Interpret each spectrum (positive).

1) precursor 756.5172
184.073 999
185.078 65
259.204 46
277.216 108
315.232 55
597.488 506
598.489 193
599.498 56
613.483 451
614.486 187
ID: Tentative composition C41H75NO9P+. Confidence 0.65. RT 9.3 min.
Assigned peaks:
  184.073 = C5H15NO4P+
  277.216 = C18H29O2+
  315.232 = C21H31O2+

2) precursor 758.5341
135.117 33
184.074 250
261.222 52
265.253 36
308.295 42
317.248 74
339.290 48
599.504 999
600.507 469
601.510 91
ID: Tentative composition C41H77NO9P+. Confidence 0.80. RT 9.5 min.
Assigned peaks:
  184.074 = C5H15NO4P+
  261.222 = C18H29O+
  308.295 = C20H38NO+
  317.248 = C21H33O2+
  339.290 = C21H39O3+
  599.504 = C39H67O4+

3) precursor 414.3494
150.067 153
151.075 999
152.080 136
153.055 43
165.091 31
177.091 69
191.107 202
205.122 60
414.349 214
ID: Tentative formulas, best first: C24H49NO2P+, score 0.11. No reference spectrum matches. RT 10.5 min.

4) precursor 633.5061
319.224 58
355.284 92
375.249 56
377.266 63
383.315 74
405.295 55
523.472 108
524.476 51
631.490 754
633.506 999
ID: Tentative composition C37H70NaO6+. RT 10.8 min.

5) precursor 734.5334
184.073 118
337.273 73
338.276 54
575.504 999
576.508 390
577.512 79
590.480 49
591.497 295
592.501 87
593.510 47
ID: Tentatively the lipid PS O-33:1 (C39H76NO9P, [M+H]+). Confidence 0.57. RT 9.9 min.
Assigned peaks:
  184.073 = C5H15NO4P+
  337.273 = C21H37O3+
  575.504 = C37H67O4+
  590.480 = C36H64NO5+
  591.497 = C37H67O5+

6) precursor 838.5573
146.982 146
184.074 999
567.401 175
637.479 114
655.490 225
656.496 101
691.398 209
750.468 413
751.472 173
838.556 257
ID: Ion C46H81NO10P+, likely [M+H]+ of C46H80NO10P; structure open. Likely class: Glycerophospholipids. Confidence 0.76. RT 9.7 min.
Assigned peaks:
  184.074 = C5H15NO4P+
  567.401 = C29H60O8P+
  637.479 = C34H70O8P+
  655.490 = C34H72O9P+
  750.468 = C41H69NO9P+ loss of C5H12O
  838.556 = precursor

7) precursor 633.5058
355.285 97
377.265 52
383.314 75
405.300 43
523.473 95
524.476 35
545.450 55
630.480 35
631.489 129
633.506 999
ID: Composition C37H70NaO6+; not identified further. RT 10.8 min.

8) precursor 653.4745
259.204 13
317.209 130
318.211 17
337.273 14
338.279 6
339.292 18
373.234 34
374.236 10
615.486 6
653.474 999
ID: Tentative composition C39H66NaO6+. RT 10.6 min.
Assigned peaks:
  259.204 = C16H28NaO+
  317.209 = C18H30NaO3+
  373.234 = C21H34NaO4+
  653.474 = precursor

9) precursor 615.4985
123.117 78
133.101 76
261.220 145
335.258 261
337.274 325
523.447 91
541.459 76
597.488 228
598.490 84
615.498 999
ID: Ion C39H67O5+, likely [M+H]+ of C39H66O5; structure open. Likely class: Glycerolipids. A better scan would help confirm this. Confidence 0.88. RT 10.5 min.
Assigned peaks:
  123.117 = C9H15+
  133.101 = C10H13+
  335.258 = C21H35O3+
  337.274 = C21H37O3+
  597.488 = C39H65O4+ loss of H2O
  615.498 = precursor

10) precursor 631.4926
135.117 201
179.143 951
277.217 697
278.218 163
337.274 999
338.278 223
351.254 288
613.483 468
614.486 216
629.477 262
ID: Tentative composition C39H67O6+. RT 10.5 min.
Assigned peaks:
  135.117 = C10H15+
  179.143 = C12H19O+
  277.217 = C18H29O2+
  337.274 = C21H37O3+
  351.254 = C21H35O4+
  613.483 = C39H65O5+ loss of H2O

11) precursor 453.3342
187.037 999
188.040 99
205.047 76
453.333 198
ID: Tentative composition C28H46NaO3+. Confidence 0.58. RT 10.6 min.
Assigned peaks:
  187.037 = C9H8NaO3+
  453.333 = precursor
Ranked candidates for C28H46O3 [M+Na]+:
  Cc1c(O)cc2c(c1C=O)OC(C)(CCCC(C)CCCC(C)CCCC(C)C)CC2 (0.11)
  Cc1cc(O)c(C=O)c2c1OC(C)(CCCC(C)CCCC(C)CCCC(C)C)CC2 (0.10)
  CC(=O)c1c(O)ccc2c1OC(C)(CCCC(C)CCCC(C)CCCC(C)C)CC2 (0.06)
  CC(=O)c1cc2c(cc1O)OC(C)(CCCC(C)CCCC(C)CCCC(C)C)CC2 (0.04)
  other (0.69)

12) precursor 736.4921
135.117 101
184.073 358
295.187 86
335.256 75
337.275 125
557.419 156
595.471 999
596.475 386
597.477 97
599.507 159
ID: Composition C41H71NO8P+; not identified further. RT 8.8 min.

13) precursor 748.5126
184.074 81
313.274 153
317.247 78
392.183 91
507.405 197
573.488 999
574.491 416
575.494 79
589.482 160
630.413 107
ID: Ion C39H75NO10P+, likely [M+H]+ of C39H74NO10P; structure open. Likely class: Glycerophospholipids. Confidence 0.79. RT 9.5 min.
Assigned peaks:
  184.074 = C5H15NO4P+
  313.274 = C19H37O3+
  317.247 = C21H33O2+
  392.183 = C17H31NO7P+
  507.405 = C31H55O5+
  573.488 = C37H65O4+
  589.482 = C37H65O5+
  630.413 = C33H61NO8P+

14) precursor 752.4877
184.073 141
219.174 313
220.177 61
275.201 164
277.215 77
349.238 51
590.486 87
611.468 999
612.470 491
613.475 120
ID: Tentative composition C41H71NO9P+. Confidence 0.89. RT 9.0 min.
Assigned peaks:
  184.073 = C5H15NO4P+
  219.174 = C15H23O+
  275.201 = C18H27O2+
  349.238 = C21H33O4+
  611.468 = C39H63O5+

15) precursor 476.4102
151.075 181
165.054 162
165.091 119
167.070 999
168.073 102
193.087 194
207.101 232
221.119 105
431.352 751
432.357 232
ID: Precursor loses C2H7N to 431.352. Tentative formulas, best first: C30H54NO3+, score 0.74. The first would be C30H53NO3 as [M+H]+. If C30H54NO3+: peaks explained: 431.352 C28H47O3+, 167.070 C9H11O3+, 165.091 C10H13O2+, 165.054 C9H9O3+, 151.075 C9H11O2+. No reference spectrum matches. RT 10.7 min.

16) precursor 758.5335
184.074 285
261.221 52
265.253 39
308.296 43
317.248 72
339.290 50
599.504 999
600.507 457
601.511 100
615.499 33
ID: Tentative composition C41H77NO9P+. Confidence 0.80. RT 9.5 min.
Assigned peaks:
  184.074 = C5H15NO4P+
  261.221 = C18H29O+
  308.296 = C20H38NO+
  317.248 = C21H33O2+
  339.290 = C21H39O3+
  599.504 = C39H67O4+

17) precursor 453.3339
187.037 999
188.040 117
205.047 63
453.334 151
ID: Tentative composition C28H46NaO3+. Confidence 0.58. RT 10.6 min.
Assigned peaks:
  187.037 = C9H8NaO3+
  453.334 = precursor
Ranked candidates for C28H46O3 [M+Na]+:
  Cc1c(O)cc2c(c1C=O)OC(C)(CCCC(C)CCCC(C)CCCC(C)C)CC2 (0.11)
  Cc1cc(O)c(C=O)c2c1OC(C)(CCCC(C)CCCC(C)CCCC(C)C)CC2 (0.10)
  CC(=O)c1c(O)ccc2c1OC(C)(CCCC(C)CCCC(C)CCCC(C)C)CC2 (0.06)
  CC(=O)c1cc2c(cc1O)OC(C)(CCCC(C)CCCC(C)CCCC(C)C)CC2 (0.04)
  other (0.69)

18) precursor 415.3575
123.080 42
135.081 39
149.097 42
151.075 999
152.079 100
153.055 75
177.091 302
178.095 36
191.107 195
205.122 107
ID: Tentative composition C28H47O2+. Confidence 0.87. RT 10.4 min.
Assigned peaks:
  123.080 = C8H11O+
  149.097 = C10H13O+
  151.075 = C9H11O2+
  177.091 = C11H13O2+
  191.107 = C12H15O2+
  205.122 = C13H17O2+
Ranked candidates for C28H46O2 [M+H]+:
  CC(C)=CCCC(C)CCCC(C)CCCC1(C)CCc2cc(O)c(C)c(C)c2O1 (0.28)
  CC(C)=CCCC(C)CCCC(C)CCCC1(C)CCc2c(C)c(O)cc(C)c2O1 (0.13)
  other (0.59)

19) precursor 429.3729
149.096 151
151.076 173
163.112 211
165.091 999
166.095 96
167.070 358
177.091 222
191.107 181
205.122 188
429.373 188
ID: Tentative composition C29H49O2+. Confidence 0.58. RT 10.7 min.
Assigned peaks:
  149.096 = C10H13O+
  151.076 = C9H11O2+
  163.112 = C11H15O+
  165.091 = C10H13O2+
  177.091 = C11H13O2+
  191.107 = C12H15O2+
  205.122 = C13H17O2+
  429.373 = precursor
Ranked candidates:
  Cc1c(C)c2c(c(C)c1O)C=CC(C)(CCCC(C)CCCC(C)CCCC(C)C)O2 as [M+H]+ (0.30)
  Tocopherylquinone, CC1=C(C)C(=O)C(CCC(C)(O)CCCC(C)CCCC(C)CCCC(C)C)=C(C)C1=O as [M+H-H2O]+ (0.07)
  other (0.63)

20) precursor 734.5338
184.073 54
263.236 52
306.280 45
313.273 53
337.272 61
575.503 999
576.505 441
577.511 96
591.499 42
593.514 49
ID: Tentative composition C39H77NO9P+. Confidence 0.59. RT 9.9 min.
Assigned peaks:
  184.073 = C5H15NO4P+
  306.280 = C20H36NO+
  313.273 = C19H37O3+
  575.503 = C37H67O4+
  591.499 = C37H67O5+
  593.514 = C37H69O5+

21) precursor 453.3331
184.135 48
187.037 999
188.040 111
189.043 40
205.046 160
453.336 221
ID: Tentative composition C28H46NaO3+. Another ion of the same compound would help confirm this. Confidence 0.70. RT 10.6 min.
Assigned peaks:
  187.037 = C9H8NaO3+
  453.336 = precursor

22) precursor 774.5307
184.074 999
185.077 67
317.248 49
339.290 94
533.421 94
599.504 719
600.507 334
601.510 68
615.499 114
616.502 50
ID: Ion C41H77NO10P+, likely [M+H]+ of C41H76NO10P; structure open. Likely class: Glycerophospholipids. Confidence 0.83. RT 9.5 min.
Assigned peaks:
  184.074 = C5H15NO4P+
  317.248 = C21H33O2+
  339.290 = C21H39O3+
  533.421 = C33H57O5+
  599.504 = C39H67O4+
  615.499 = C39H67O5+

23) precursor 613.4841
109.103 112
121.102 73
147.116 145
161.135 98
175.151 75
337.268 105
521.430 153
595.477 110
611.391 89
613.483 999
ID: Composition C39H65O5+; not identified further. RT 8.7 min.

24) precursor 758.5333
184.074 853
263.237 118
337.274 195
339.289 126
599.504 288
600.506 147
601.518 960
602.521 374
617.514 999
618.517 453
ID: Tentative composition C41H77NO9P+. Confidence 0.86. RT 10.0 min.
Assigned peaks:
  184.074 = C5H15NO4P+
  263.237 = C18H31O+
  337.274 = C21H37O3+
  339.289 = C21H39O3+
  599.504 = C39H67O4+
  601.518 = C39H69O4+
  617.514 = C39H69O5+

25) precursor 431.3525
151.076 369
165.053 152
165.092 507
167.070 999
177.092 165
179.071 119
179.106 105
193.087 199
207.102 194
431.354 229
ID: Ion C28H47O3+, likely [M+H]+ of C28H46O3; structure open. Confidence 0.71. RT 10.6 min.
Assigned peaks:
  151.076 = C9H11O2+
  165.092 = C10H13O2+
  167.070 = C9H11O3+
  177.092 = C11H13O2+
  179.071 = C10H11O3+
  179.106 = C11H15O2+
  193.087 = C11H13O3+
  207.102 = C12H15O3+
  431.354 = precursor
Ranked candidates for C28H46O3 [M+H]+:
  CC1=C(C)C2=C(CCC(C)(CCCC(C)CCCC(C)CCCC(C)C)O2)C(=O)C1=O (0.11)
  CC(=CCC1=C(O)C(C)=C(C)C(=O)C1=O)CCCC(C)CCCC(C)CCCC(C)C (0.06)
  Cc1c(O)cc2c(c1C)OC(C)(CCCC(C)CCCC(C)CCCC(C)C)CC2=O (0.05)
  Cc1c(O)cc2c(c1C=O)OC(C)(CCCC(C)CCCC(C)CCCC(C)C)CC2 (0.03)
  other (0.75)

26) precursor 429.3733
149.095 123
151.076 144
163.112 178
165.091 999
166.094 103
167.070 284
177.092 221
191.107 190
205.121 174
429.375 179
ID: Tentative composition C29H49O2+. Confidence 0.58. RT 10.8 min.
Assigned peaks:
  151.076 = C9H11O2+
  163.112 = C11H15O+
  165.091 = C10H13O2+
  177.092 = C11H13O2+
  191.107 = C12H15O2+
  429.375 = precursor
Ranked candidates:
  Cc1c(C)c2c(c(C)c1O)C=CC(C)(CCCC(C)CCCC(C)CCCC(C)C)O2 as [M+H]+ (0.30)
  Tocopherylquinone, CC1=C(C)C(=O)C(CCC(C)(O)CCCC(C)CCCC(C)CCCC(C)C)=C(C)C1=O as [M+H-H2O]+ (0.07)
  other (0.63)

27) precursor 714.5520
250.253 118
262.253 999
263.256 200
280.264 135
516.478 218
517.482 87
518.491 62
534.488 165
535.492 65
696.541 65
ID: Tentatively the lipid HexCer 34:2;O3 (C40H75NO9, [M+H]+). Confidence 0.53. RT 10.0 min.
Assigned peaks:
  250.253 = C17H32N+
  262.253 = C18H32N+
  280.264 = C18H34NO+
  516.478 = C34H62NO2+
  518.491 = C34H64NO2+
  534.488 = C34H64NO3+
  696.541 = C40H74NO8+ loss of H2O

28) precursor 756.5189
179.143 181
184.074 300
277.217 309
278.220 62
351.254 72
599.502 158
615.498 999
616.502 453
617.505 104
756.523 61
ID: Tentative composition C41H75NO9P+. Confidence 0.89. RT 9.7 min.
Assigned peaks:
  179.143 = C12H19O+
  184.074 = C5H15NO4P+
  277.217 = C18H29O2+
  351.254 = C21H35O4+
  599.502 = C39H67O4+
  615.498 = C39H67O5+
  756.523 = precursor

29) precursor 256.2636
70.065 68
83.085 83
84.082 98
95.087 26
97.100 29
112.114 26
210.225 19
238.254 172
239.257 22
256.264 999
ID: Ion C16H34NO+, likely [M+H]+ of C16H33NO; structure open. A better scan would help confirm this. Confidence 0.78. RT 9.2 min.
Assigned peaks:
  70.065 = C4H8N+
  83.085 = C6H11+
  84.082 = C5H10N+
  95.087 = C7H11+
  238.254 = C16H32N+ loss of H2O
  256.264 = precursor

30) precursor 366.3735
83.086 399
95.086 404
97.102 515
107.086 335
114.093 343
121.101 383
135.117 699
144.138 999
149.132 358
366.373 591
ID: Composition C24H48NO+; not identified further. Confidence 0.95. RT 10.3 min.
Assigned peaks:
  83.086 = C6H11+
  95.086 = C7H11+
  107.086 = C8H11+
  121.101 = C9H13+
  135.117 = C10H15+
  144.138 = C8H18NO+
  149.132 = C11H17+
  366.373 = precursor

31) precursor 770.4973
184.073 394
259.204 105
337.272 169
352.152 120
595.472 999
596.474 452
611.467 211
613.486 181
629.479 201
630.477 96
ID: Tentative composition C41H73NO10P+. Confidence 0.86. RT 8.8 min.
Assigned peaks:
  184.073 = C5H15NO4P+
  352.152 = C14H27NO7P+
  613.486 = C39H65O5+
  629.479 = C39H65O6+

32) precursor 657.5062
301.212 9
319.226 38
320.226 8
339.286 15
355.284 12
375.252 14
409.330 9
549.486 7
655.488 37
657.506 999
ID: Tentative composition C39H70NaO6+. RT 10.8 min.
Assigned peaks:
  319.226 = C20H31O3+
  339.286 = C19H40NaO3+
  657.506 = precursor

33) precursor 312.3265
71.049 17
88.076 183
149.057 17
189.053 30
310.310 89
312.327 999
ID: Tentative composition C20H42NO+. Confidence 0.84. RT 9.4 min.
Assigned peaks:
  71.049 = C4H7O+
  88.076 = C4H10NO+
  312.327 = precursor
Ranked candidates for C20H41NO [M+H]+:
  4-hexadecylmorpholine, CCCCCCCCCCCCCCCCN1CCOCC1 (0.06)
  N-hexadecyl-2-methylpropanamide, CCCCCCCCCCCCCCCCNC(=O)C(C)C (0.04)
  N-octadecylacetamide, CCCCCCCCCCCCCCCCCCNC(C)=O (0.04)
  N-hexadecylbutanamide, CCCCCCCCCCCCCCCCNC(=O)CCC (0.04)
  other (0.82)

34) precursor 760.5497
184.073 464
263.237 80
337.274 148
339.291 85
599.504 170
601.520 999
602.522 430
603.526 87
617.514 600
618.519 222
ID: Tentative composition C41H79NO9P+. Likely class: Glycerophospholipids. Confidence 0.76. RT 10.0 min.
Assigned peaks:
  184.073 = C5H15NO4P+
  263.237 = C18H31O+
  337.274 = C21H37O3+
  339.291 = C21H39O3+
  599.504 = C39H67O4+
  601.520 = C39H69O4+
  617.514 = C39H69O5+

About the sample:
Source given for the study: food metagenome
Mass spectrometer: maXis
Preparation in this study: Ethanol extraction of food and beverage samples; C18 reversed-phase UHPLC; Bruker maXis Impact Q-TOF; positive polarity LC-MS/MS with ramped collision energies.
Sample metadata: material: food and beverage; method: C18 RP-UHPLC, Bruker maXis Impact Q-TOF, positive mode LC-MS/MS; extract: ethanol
Data set: Global Foodomics dataset 3500
Keywords: food
